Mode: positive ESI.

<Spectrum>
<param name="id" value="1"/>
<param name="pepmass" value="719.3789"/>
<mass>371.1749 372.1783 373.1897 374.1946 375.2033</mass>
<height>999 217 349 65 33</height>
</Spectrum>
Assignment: Tentative formulas, best first: C34H59N2O12S+ (100% of fragment height). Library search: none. Retention time: 57 s.

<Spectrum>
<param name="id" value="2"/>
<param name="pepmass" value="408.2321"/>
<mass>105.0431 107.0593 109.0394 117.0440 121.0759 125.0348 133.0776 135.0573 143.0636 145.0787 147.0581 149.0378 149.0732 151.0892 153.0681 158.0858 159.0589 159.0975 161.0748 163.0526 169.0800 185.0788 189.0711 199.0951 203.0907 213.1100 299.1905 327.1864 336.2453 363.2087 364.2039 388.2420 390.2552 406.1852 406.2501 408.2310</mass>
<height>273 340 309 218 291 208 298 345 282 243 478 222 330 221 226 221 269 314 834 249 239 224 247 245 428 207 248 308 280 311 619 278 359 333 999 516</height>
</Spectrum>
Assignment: Losses from the precursor: CH3NO to 363.2087. Small ions: 125.0348 C5H5N2O2+, 109.0394 C5H5N2O+. No confident formula. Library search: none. Retention time: 19 s.

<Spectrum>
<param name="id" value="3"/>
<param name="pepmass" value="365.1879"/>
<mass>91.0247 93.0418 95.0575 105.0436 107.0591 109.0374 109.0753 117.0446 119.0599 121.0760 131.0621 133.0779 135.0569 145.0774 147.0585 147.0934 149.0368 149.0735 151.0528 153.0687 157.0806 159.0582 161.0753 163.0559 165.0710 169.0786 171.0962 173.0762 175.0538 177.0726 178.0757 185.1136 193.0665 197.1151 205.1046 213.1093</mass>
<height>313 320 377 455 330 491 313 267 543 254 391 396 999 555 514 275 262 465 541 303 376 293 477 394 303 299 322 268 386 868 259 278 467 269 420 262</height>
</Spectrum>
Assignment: Small ions: 119.0599 C7H7N2+, 117.0446 C7H5N2+. No confident formula. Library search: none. Retention time: 123 s.

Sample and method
Species: Sarcophyton glaucum
Acquired on: maXis
Setting: Neco Channel
Strain: S. glaucum clade D
Latitude and longitude as deposited: 7.21 N, 134.38 E
Method: C18 reverse phase, ESI positive, maXis
Extract: dichloromethane-methanol (1:1)
Material: soft coral crude extract
Project: Sarcophyton coral samples from Palau
